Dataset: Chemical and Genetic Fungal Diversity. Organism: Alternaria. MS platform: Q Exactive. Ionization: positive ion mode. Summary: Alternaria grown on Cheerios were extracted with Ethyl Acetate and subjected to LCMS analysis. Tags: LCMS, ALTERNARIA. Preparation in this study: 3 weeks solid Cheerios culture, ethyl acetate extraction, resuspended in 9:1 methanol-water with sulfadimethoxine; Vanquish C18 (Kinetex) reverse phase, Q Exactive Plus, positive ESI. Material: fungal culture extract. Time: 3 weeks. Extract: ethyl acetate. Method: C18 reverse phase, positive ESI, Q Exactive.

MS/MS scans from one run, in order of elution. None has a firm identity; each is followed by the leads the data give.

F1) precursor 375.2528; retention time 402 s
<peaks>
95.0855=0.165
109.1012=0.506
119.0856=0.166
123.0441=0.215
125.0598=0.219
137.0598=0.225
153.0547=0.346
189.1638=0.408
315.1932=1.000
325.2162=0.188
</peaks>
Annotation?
C23H35O4+; most likely C23H34O4 as [M+H]+. No structure assigned. Likely class: Prenol lipids. Estimated probability 0.78.
Fragment ions: 325.2162 C22H29O2+ (CH6O2 lost) | 189.1638 C14H21+ | 153.0547 C8H9O3+ | 137.0598 C8H9O2+ | 125.0598 C7H9O2+ | 123.0441 C7H7O2+ | 119.0856 C9H11+ | 109.1012 C8H13+ | 95.0855 C7H11+

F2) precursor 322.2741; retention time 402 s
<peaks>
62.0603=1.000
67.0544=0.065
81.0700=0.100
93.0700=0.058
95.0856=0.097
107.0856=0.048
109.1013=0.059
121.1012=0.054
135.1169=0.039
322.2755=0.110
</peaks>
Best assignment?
Tentatively the lipid NAE 18:3 (C20H35NO2, [M+H]+). Estimated probability 0.98.
Fragment ions: 322.2755 C20H36NO2+ precursor | 109.1013 C8H13+ | 107.0856 C8H11+ | 95.0856 C7H11+ | 93.0700 C7H9+ | 81.0700 C6H9+ | 67.0544 C5H7+ | 62.0603 C2H8NO+

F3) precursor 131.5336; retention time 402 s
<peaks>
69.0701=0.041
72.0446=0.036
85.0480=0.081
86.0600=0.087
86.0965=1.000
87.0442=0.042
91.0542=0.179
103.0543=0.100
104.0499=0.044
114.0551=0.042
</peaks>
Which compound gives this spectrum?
No confident formula. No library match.

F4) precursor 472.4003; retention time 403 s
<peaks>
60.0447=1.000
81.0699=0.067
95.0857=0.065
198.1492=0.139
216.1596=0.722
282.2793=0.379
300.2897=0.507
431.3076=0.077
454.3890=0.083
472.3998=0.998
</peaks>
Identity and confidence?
Tentatively the lipid Cer 27:1;O4 (C27H53NO5, [M+H]+). Estimated probability 0.68.
Fragment ions: 472.3998 C27H54NO5+ precursor | 454.3890 C27H52NO4+ (H2O lost) | 300.2897 C18H38NO2+ | 282.2793 C18H36NO+ | 216.1596 C11H22NO3+ | 198.1492 C11H20NO2+ | 95.0857 C7H11+ | 81.0699 C6H9+ | 60.0447 C2H6NO+

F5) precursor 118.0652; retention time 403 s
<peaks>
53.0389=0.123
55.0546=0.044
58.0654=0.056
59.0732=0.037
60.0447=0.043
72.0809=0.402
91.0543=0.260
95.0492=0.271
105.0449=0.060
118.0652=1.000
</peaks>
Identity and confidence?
Tentative composition C8H8N+.

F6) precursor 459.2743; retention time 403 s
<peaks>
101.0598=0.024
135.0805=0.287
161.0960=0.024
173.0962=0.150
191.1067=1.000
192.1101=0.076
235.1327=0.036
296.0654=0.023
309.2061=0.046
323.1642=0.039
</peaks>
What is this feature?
[M+H]+ of C27H38O6, probably CCCCOCCOCC(O)COc1ccc(C(C)(C)c2ccc(OCC3CO3)cc2)cc1. Likely class: Benzene and substituted derivatives. Estimated probability 0.71.
Fragment ions: 309.2061 C18H29O4+ (*C(C)(C)c1ccc(OCC(O)COCCOCCCC)cc1) | 191.1067 C12H15O2+ (*C(C)(C)c1ccc(OCC2CO2)cc1) | 173.0962 C12H13O+ | 135.0805 C9H11O+
Ranked candidates for C27H38O6 [M+H]+: CCCCOCCOCC(O)COc1ccc(C(C)(C)c2ccc(OCC3CO3)cc2)cc1 (71%) | not listed (29%)

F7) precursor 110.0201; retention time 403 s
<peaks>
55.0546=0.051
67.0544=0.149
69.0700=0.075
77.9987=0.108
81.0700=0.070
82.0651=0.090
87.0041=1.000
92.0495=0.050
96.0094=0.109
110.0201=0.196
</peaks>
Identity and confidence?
No confident formula. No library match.

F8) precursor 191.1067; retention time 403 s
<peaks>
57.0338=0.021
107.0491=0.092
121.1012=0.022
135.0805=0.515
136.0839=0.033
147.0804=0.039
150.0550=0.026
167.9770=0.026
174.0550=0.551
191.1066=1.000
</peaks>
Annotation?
Ion formula C12H15O2+; adduct and structure open. Estimated probability 1.00.
Fragment ions: 191.1066 C12H15O2+ precursor | 147.0804 C10H11O+ (C2H4O lost) | 135.0805 C9H11O+ (C3H4O lost) | 107.0491 C7H7O+ (C5H8O lost)

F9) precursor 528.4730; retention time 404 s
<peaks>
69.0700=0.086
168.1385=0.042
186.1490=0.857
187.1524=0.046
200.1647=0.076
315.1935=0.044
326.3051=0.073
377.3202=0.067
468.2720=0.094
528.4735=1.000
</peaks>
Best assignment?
Tentative composition C30H62N3O4+. Estimated probability 0.56.
Fragment ions: 528.4735 C30H62N3O4+ precursor | 326.3051 C20H40NO2+ | 200.1647 C11H22NO2+ | 186.1490 C10H20NO2+ | 168.1385 C10H18NO+ | 69.0700 C5H9+

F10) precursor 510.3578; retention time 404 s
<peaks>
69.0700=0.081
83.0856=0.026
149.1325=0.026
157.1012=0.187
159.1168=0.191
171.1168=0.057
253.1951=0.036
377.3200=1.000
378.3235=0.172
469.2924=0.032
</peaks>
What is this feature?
Tentative composition C32H48NO4+. Estimated probability 0.88.
Fragment ions: 377.3200 C28H41+ | 171.1168 C13H15+ | 159.1168 C12H15+ | 157.1012 C12H13+ | 69.0700 C5H9+

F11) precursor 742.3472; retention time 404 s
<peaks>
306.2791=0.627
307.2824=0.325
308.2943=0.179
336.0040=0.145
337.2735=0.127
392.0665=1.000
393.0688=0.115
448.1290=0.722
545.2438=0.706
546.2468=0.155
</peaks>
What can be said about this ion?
No confident formula. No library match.

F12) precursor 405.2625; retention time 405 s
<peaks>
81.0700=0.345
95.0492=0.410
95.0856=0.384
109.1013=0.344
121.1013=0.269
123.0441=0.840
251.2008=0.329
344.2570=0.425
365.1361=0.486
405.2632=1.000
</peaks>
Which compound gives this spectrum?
C24H37O5+; most likely C24H36O5 as [M+H]+. No structure assigned. Likely class: Prenol lipids. Estimated probability 0.79.
Fragment ions: 405.2632 C24H37O5+ precursor | 251.2008 C16H27O2+ | 123.0441 C7H7O2+ | 109.1013 C8H13+ | 95.0856 C7H11+ | 95.0492 C6H7O+ | 81.0700 C6H9+

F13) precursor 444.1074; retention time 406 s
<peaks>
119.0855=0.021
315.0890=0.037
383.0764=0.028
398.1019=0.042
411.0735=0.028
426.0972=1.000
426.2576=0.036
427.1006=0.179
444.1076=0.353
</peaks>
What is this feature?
C25H18NO7+; most likely C25H17NO7 as [M+H]+. No structure assigned. Estimated probability 0.74.
Fragment ions: 444.1076 C25H18NO7+ precursor | 426.0972 C25H16NO6+ (H2O lost) | 398.1019 C24H16NO5+ (CH2O2 lost)
Ranked candidates for C25H17NO7 [M+H]+: COc1ccc2c3c(n(-c4ccc(O)c(C(=O)O)c4)c(=O)c2c1OC)-c1ccccc1C3=O (35%) | not listed (65%)

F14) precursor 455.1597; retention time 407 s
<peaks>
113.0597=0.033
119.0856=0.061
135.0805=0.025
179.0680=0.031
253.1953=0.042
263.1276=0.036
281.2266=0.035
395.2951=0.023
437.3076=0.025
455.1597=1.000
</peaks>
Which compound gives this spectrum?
C24H29ClNaO5+; most likely C24H29ClO5 as [M+Na]+. No structure assigned. This scan alone may not settle the call. Estimated probability 0.75.
Fragment ions: 455.1597 C24H29ClNaO5+ precursor | 281.2266 C21H29+ | 263.1276 C15H19O4+ | 253.1953 C19H25+ | 179.0680 C8H12NaO3+ | 135.0805 C9H11O+ | 119.0856 C9H11+ | 113.0597 C6H9O2+

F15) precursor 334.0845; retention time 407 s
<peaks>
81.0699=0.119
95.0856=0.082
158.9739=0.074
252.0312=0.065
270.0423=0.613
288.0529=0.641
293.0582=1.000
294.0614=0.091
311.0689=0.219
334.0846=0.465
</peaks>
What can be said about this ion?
Small ions: 95.0856 C7H11+, 81.0699 C6H9+. No confident formula. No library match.

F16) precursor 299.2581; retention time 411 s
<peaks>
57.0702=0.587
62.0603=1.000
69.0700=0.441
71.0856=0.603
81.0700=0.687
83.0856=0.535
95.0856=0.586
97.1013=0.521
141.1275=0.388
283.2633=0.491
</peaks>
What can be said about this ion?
Ion formula C18H35O3+; adduct and structure open. Likely class: Fatty Acyls. Estimated probability 1.00.
Fragment ions: 141.1275 C9H17O+ | 97.1013 C7H13+ | 95.0856 C7H11+ | 83.0856 C6H11+ | 81.0700 C6H9+ | 71.0856 C5H11+ | 69.0700 C5H9+ | 57.0702 C4H9+
Ranked candidates for C18H34O3 [M+H]+: 10-Oxooctadecanoic acid, CCCCCCCCC(=O)CCCCCCCCC(=O)O (12%) | FA 18:1+1O, CCCCCCCCC1OC1CCCCCCCC(=O)O (7%) | not listed (81%)

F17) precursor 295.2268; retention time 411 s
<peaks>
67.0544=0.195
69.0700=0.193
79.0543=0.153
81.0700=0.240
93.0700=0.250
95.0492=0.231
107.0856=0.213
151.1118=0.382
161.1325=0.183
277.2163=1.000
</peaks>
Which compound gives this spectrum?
Tentatively the lipid FA 18:3;O (C18H30O3, [M+H]+). Estimated probability 0.56.
Fragment ions: 277.2163 C18H29O2+ (H2O lost) | 161.1325 C12H17+ | 151.1118 C10H15O+ | 107.0856 C8H11+ | 95.0492 C6H7O+ | 93.0700 C7H9+ | 81.0700 C6H9+ | 79.0543 C6H7+ | 69.0700 C5H9+ | 67.0544 C5H7+

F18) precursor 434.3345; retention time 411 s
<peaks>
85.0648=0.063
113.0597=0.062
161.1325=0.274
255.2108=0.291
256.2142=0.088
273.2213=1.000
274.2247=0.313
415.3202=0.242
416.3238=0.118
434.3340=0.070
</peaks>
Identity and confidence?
Small ions: 161.1325 C12H17+, 113.0597 C6H9O2+, 85.0648 C5H9O+. No confident formula. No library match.

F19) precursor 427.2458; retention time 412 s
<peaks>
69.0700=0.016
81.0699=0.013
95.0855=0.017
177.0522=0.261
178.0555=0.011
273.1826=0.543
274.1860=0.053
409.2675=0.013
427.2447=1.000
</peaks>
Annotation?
C24H36NaO5+; most likely C24H36O5 as [M+Na]+. No structure assigned. Estimated probability 0.89.
Fragment ions: 427.2447 C24H36NaO5+ precursor | 273.1826 C16H26NaO2+ | 177.0522 C8H10NaO3+

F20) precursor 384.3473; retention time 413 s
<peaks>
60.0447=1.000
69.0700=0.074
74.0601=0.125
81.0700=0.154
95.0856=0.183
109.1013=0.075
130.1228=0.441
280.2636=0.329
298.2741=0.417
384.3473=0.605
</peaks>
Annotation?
Tentatively the lipid Cer 23:1;O2 (C23H45NO3, [M+H]+). Estimated probability 0.53.
Fragment ions: 384.3473 C23H46NO3+ precursor | 298.2741 C18H36NO2+ (C5H10O lost) | 280.2636 C18H34NO+ | 130.1228 C7H16NO+ | 109.1013 C8H13+ | 95.0856 C7H11+ | 81.0700 C6H9+ | 74.0601 C3H8NO+ | 69.0700 C5H9+ | 60.0447 C2H6NO+

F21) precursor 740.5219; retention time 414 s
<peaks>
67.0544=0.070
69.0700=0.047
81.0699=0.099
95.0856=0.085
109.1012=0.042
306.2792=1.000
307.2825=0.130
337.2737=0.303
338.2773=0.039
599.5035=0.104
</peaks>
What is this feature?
[M+H]+ of C41H74NO8P; a weak lead is LNAPE 18:2/N-18:2, CCCCCC=CCC=CCCCCCCCC(=O)NCCOP(=O)(O)OCC(O)COC(=O)CCCCCCCC=CCC=CCCCCC or something close to it. Likely class: Glycerophospholipids. Estimated probability 0.63.
Fragment ions: 599.5035 C39H67O4+ | 337.2737 C21H37O3+ | 306.2792 C20H36NO+ | 109.1012 C8H13+ | 95.0856 C7H11+ | 81.0699 C6H9+ | 69.0700 C5H9+ | 67.0544 C5H7+
Ranked candidates for C41H74NO8P [M+H]+: LNAPE 18:2/N-18:2, CCCCCC=CCC=CCCCCCCCC(=O)NCCOP(=O)(O)OCC(O)COC(=O)CCCCCCCC=CCC=CCCCCC (63%) | not listed (37%)

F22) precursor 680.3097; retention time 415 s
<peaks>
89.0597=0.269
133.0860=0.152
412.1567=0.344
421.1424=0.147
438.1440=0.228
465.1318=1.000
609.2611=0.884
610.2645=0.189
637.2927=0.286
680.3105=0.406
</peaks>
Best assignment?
Small ions: 133.0860 C6H13O3+, 89.0597 C4H9O2+. Commonly read as 133.0860 (polyethylene glycol unit), 89.0597 (polyethylene glycol unit), though other structures fit. No confident formula. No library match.

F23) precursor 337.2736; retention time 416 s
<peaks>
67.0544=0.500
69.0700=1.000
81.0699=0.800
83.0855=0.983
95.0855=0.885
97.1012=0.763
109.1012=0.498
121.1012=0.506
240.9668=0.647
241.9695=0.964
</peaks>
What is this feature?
Tentatively the lipid MG 18:2 (C21H38O4, [M+H-H2O]+). Estimated probability 0.65.
Fragment ions: 109.1012 C8H13+ | 97.1012 C7H13+ | 95.0855 C7H11+ | 83.0855 C6H11+ | 81.0699 C6H9+ | 69.0700 C5H9+ | 67.0544 C5H7+

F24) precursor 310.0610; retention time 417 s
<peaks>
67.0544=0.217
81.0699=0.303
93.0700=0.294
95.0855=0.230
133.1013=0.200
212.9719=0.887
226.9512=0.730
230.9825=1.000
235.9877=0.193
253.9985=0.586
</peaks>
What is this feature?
Likely inorganic or metal-containing ion. This scan alone may not settle the call. Estimated probability 0.78.

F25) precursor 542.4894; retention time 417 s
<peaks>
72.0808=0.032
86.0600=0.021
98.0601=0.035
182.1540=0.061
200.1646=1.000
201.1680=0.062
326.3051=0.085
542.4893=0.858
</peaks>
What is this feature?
Tentative composition C31H64N3O4+. Estimated probability 0.58.
Fragment ions: 542.4893 C31H64N3O4+ precursor | 326.3051 C20H40NO2+ | 200.1646 C11H22NO2+ | 182.1540 C11H20NO+

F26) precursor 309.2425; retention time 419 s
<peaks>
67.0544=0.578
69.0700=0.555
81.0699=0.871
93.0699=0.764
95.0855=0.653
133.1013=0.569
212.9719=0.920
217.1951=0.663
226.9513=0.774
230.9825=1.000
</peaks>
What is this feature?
Ion formula C19H33O3+; adduct and structure open. Estimated probability 0.99.
Fragment ions: 217.1951 C16H25+ (C3H8O3 lost) | 133.1013 C10H13+ | 95.0855 C7H11+ | 93.0699 C7H9+ | 81.0699 C6H9+ | 69.0700 C5H9+ | 67.0544 C5H7+

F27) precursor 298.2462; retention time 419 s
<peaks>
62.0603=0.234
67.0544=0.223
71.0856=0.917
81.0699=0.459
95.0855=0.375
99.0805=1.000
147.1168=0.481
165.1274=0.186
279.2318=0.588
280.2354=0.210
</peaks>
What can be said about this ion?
Tentative composition C18H33O3+. The selected precursor is its M+1 isotope peak. Estimated probability 0.90.

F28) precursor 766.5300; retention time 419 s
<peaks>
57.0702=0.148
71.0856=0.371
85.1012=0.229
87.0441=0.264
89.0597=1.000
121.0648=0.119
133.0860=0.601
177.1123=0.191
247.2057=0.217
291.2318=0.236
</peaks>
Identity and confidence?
[M+NH4]+ of C39H72O13; a weak lead is CCCCCCCCCc1ccc(OCCOCCOCCOCCOCCOCCOCCOCCOCCOCCOCCOCCO)cc1 or something close to it. Estimated probability 0.52.
Fragment ions: 291.2318 C19H31O2+ | 247.2057 C17H27O+ | 177.1123 C8H17O4+ | 133.0860 C6H13O3+ | 121.0648 C8H9O+ | 89.0597 C4H9O2+ | 87.0441 C4H7O2+ | 85.1012 C6H13+ | 71.0856 C5H11+ | 57.0702 C4H9+
Ranked candidates for C39H72O13 [M+NH4]+: CCCCCCCCCc1ccc(OCCOCCOCCOCCOCCOCCOCCOCCOCCOCCOCCOCCO)cc1 (33%) | CCCCCCC(C)(C)c1ccc(OCCOCCOCCOCCOCCOCCOCCOCCOCCOCCOCCOCCO)cc1 (4%) | not listed (63%)

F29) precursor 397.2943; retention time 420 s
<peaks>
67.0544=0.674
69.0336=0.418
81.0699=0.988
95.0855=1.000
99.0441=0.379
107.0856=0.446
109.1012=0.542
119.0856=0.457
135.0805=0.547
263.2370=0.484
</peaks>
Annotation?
Tentative composition C23H41O5+.
Fragment ions: 263.2370 C18H31O+ | 135.0805 C9H11O+ | 119.0856 C9H11+ | 109.1012 C8H13+ | 107.0856 C8H11+ | 99.0441 C5H7O2+ | 95.0855 C7H11+ | 81.0699 C6H9+ | 69.0336 C4H5O+ | 67.0544 C5H7+

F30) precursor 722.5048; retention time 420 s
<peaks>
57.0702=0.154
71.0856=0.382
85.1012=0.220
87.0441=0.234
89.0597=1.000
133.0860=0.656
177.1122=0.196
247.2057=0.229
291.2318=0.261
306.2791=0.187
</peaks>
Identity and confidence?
[M+NH4]+ of C37H68O12; a weak lead is CCCCCCCCCc1ccc(OCCOCCOCCOCCOCCOCCOCCOCCOCCOCCOCCO)cc1 or something close to it. Likely class: Phenol ethers. Estimated probability 0.52.
Fragment ions: 306.2791 C20H36NO+ | 291.2318 C19H31O2+ | 247.2057 C17H27O+ | 177.1122 C8H17O4+ | 133.0860 C6H13O3+ | 89.0597 C4H9O2+ | 87.0441 C4H7O2+ | 85.1012 C6H13+ | 71.0856 C5H11+ | 57.0702 C4H9+
Ranked candidates for C37H68O12 [M+NH4]+: CCCCCCCCCc1ccc(OCCOCCOCCOCCOCCOCCOCCOCCOCCOCCOCCO)cc1 (37%) | CCCCCCC(C)(C)c1ccc(OCCOCCOCCOCCOCCOCCOCCOCCOCCOCCOCCO)cc1 (11%) | CCC(C)CCC(CC)c1ccc(OCCOCCOCCOCCOCCOCCOCCOCCOCCOCCOCCO)cc1 (6%) | not listed (46%)
